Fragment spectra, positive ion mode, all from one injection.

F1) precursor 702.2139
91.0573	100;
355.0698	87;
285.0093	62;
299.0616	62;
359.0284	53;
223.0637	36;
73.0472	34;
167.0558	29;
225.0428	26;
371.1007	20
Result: Reads as siloxane background ion. Retention time: 7.4 min.

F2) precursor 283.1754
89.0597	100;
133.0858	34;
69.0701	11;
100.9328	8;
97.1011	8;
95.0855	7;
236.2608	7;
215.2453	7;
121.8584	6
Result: Tentatively Hexaethylene glycol, OCCOCCOCCOCCOCCOCCO (C12H26O7, [M+H]+). Likely class: Organooxygen compounds. Retention time: 7.5 min.
Candidates for C12H26O7 [M+H]+, with the chance of each: Hexaethylene glycol, OCCOCCOCCOCCOCCOCCO (0.64) | none of these (0.36)
Peak formulas, by exact mass: 69.0701 = C5H9+ | 89.0597 = C4H9O2+ (loss of C8H18O5) | 95.0855 = C7H11+ (loss of C5H16O7) | 97.1011 = C7H13+ (loss of C5H14O7) | 133.0858 = C6H13O3+ (loss of C6H14O4)

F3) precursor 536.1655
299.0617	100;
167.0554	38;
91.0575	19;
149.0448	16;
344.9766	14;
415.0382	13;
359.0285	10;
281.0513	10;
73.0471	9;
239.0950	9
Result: Reads as siloxane background ion. Retention time: 7.9 min.

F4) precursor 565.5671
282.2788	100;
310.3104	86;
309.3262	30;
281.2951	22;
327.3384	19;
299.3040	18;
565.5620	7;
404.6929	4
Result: Likely N-[2-(hexadecanoylamino)ethyl]octadecanamide, CCCCCCCCCCCCCCCCCC(=O)NCCNC(=O)CCCCCCCCCCCCCCC or a close isomer (C36H72N2O2, [M+H]+). Likely class: Fatty Acyls. Retention time: 8.1 min.
Candidates for C36H72N2O2 [M+H]+, with the chance of each: N-[2-(hexadecanoylamino)ethyl]octadecanamide, CCCCCCCCCCCCCCCCCC(=O)NCCNC(=O)CCCCCCCCCCCCCCC (0.73) | none of these (0.27)
Peak formulas, by exact mass: 281.2951 = C18H37N2+ | 282.2788 = C18H36NO+ | 309.3262 = C20H41N2+ | 310.3104 = C20H40NO+ | 565.5620 = C36H73N2O2+ precursor

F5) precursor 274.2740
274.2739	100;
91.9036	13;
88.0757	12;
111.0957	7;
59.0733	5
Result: Ion formula probably C16H36NO2+. Retention time: 8.3 min.

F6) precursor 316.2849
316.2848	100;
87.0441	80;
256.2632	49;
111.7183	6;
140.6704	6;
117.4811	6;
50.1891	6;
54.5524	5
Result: C18H38NO3+; most likely C18H37NO3 as [M+H]+. No structure assigned. Retention time: 8.6 min.
Peak formulas, by exact mass: 87.0441 = C4H7O2+ | 256.2632 = C16H34NO+ (loss of C2H4O2) | 316.2848 = C18H38NO3+ precursor

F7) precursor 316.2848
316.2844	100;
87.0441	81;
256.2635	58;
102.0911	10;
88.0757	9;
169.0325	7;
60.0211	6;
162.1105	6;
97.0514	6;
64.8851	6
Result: [M+H]+ of C18H37NO3; a weak lead is 2-[dodecyl(2-hydroxyethyl)amino]ethyl acetate, CCCCCCCCCCCCN(CCO)CCOC(C)=O or something close to it. Retention time: 8.9 min.
Candidates for C18H37NO3 [M+H]+, with the chance of each: 2-[dodecyl(2-hydroxyethyl)amino]ethyl acetate, CCCCCCCCCCCCN(CCO)CCOC(C)=O (0.35) | none of these (0.65)
Peak formulas, by exact mass: 87.0441 = C4H7O2+ | 88.0757 = C4H10NO+ | 102.0911 = C5H12NO+ | 256.2635 = C16H34NO+ (loss of C2H4O2) | 316.2844 = C18H38NO3+ precursor

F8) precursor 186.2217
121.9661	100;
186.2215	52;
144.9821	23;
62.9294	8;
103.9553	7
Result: Ion formula probably C12H28N+. Much of the strong signal is not assigned to this ion. Retention time: 8.9 min.

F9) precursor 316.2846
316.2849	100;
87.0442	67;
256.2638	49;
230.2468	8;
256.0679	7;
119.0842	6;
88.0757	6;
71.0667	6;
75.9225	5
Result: [M+H]+ of C18H37NO3; a weak lead is 2-[dodecyl(2-hydroxyethyl)amino]ethyl acetate, CCCCCCCCCCCCN(CCO)CCOC(C)=O or something close to it. Retention time: 9.3 min.
Candidates for C18H37NO3 [M+H]+, with the chance of each: 2-[dodecyl(2-hydroxyethyl)amino]ethyl acetate, CCCCCCCCCCCCN(CCO)CCOC(C)=O (0.35) | none of these (0.65)
Peak formulas, by exact mass: 87.0442 = C4H7O2+ | 88.0757 = C4H10NO+ | 230.2468 = C14H32NO+ (loss of C4H6O2) | 256.2638 = C16H34NO+ (loss of C2H4O2) | 316.2849 = C18H38NO3+ precursor

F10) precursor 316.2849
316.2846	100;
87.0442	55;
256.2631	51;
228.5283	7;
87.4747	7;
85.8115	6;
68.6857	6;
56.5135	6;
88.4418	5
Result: C18H38NO3+; most likely C18H37NO3 as [M+H]+. No structure assigned. Retention time: 9.4 min.
Peak formulas, by exact mass: 87.0442 = C4H7O2+ | 256.2631 = C16H34NO+ (loss of C2H4O2) | 316.2846 = C18H38NO3+ precursor

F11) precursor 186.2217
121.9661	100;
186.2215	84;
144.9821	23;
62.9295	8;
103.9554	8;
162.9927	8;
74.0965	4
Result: Ion formula probably C12H28N+. Much of the strong signal is not assigned to this ion. Retention time: 9.6 min.

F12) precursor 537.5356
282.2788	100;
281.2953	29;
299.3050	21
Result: Likely N-[2-(hexadecanoylamino)ethyl]hexadecanamide, CCCCCCCCCCCCCCCC(=O)NCCNC(=O)CCCCCCCCCCCCCCC or a close isomer (C34H68N2O2, [M+H]+). Likely class: Fatty Acyls. Retention time: 9.7 min.
Candidates for C34H68N2O2 [M+H]+, with the chance of each: N-[2-(hexadecanoylamino)ethyl]hexadecanamide, CCCCCCCCCCCCCCCC(=O)NCCNC(=O)CCCCCCCCCCCCCCC (0.73) | 2-hexyl-N-[2-(2-hexyldecanoylamino)ethyl]decanamide, CCCCCCCCC(CCCCCC)C(=O)NCCNC(=O)C(CCCCCC)CCCCCCCC (0.04) | none of these (0.23)
Peak formulas, by exact mass: 281.2953 = C18H37N2+ | 282.2788 = C18H36NO+ | 299.3050 = C18H39N2O+

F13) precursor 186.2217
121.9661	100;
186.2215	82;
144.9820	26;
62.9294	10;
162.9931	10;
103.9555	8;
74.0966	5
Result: Ion formula probably C12H28N+. Much of the strong signal is not assigned to this ion. Retention time: 10.1 min.

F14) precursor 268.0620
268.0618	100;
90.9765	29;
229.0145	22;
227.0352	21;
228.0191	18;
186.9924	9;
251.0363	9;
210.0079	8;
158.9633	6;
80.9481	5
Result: Probably not a sample metabolite as such: iron adduct ion, FeC9H16N4O2+. Retention time: 10.2 min.

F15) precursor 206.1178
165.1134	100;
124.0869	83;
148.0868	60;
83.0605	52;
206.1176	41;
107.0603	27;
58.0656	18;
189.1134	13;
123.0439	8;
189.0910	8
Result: Ion formula probably C12H16NO2+. The call may need more than this one scan. Retention time: 10.2 min.

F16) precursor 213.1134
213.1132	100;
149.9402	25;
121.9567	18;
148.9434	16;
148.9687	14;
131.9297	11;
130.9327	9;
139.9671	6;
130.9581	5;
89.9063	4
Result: Reads as inorganic or metal-containing ion. Retention time: 10.2 min.

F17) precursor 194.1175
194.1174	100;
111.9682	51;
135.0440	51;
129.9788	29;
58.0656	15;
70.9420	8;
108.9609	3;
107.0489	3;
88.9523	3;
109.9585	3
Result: Composition C11H16NO2+; not identified further. A better scan would help confirm this. Retention time: 10.2 min.

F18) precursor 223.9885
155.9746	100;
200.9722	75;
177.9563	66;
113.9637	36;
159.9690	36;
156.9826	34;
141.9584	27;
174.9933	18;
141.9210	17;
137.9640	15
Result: Reads as inorganic or metal-containing ion. Retention time: 10.2 min.

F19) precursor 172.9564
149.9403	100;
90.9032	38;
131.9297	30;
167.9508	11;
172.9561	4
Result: Reads as inorganic or metal-containing ion. Retention time: 10.3 min.

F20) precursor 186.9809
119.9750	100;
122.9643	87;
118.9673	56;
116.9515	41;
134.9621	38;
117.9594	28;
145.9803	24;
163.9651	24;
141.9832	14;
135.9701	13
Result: Reads as inorganic or metal-containing ion. Retention time: 10.3 min.

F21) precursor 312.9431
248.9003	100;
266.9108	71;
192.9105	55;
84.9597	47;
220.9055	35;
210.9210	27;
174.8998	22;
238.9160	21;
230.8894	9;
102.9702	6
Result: Reads as inorganic or metal-containing ion. Retention time: 10.3 min.

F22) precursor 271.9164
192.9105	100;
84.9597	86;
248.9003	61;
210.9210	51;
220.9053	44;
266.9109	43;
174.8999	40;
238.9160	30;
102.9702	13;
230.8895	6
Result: Reads as inorganic or metal-containing ion. Retention time: 10.3 min.

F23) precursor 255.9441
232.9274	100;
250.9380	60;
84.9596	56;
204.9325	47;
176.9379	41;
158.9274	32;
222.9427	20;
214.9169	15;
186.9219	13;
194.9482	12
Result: Reads as inorganic or metal-containing ion. Retention time: 10.3 min.

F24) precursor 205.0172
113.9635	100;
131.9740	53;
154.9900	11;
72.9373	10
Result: Reads as inorganic or metal-containing ion. Retention time: 10.3 min.

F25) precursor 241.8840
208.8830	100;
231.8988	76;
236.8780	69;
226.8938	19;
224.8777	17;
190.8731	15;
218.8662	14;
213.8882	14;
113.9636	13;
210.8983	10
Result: Reads as inorganic or metal-containing ion. Retention time: 10.3 min.

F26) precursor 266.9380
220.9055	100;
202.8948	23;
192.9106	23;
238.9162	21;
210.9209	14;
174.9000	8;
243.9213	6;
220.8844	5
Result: Reads as inorganic or metal-containing ion. Retention time: 10.3 min.

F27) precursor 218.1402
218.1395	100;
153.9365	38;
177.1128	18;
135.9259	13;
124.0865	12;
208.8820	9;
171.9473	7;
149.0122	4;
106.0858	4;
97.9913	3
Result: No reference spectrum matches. No confident formula. Retention time: 10.3 min.

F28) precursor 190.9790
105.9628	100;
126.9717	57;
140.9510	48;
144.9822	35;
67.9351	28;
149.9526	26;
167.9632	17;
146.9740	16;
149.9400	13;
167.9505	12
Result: Reads as inorganic or metal-containing ion. Retention time: 10.3 min.

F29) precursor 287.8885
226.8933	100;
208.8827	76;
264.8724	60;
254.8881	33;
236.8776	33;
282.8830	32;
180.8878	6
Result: Reads as inorganic or metal-containing ion. Retention time: 10.3 min.

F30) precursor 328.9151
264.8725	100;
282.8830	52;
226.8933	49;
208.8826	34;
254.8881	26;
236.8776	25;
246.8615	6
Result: Reads as inorganic or metal-containing ion. Retention time: 10.3 min.

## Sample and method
Instrument: Q Exactive
Preparation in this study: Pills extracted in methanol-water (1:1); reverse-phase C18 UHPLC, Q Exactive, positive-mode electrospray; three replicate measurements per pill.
Run details: drug class: beta-lactam; material: drug tablet or capsule; treatment: Amoxicillin; extract: methanol-water (1:1); method: C18 reverse phase, positive ESI, Q Exactive
Project: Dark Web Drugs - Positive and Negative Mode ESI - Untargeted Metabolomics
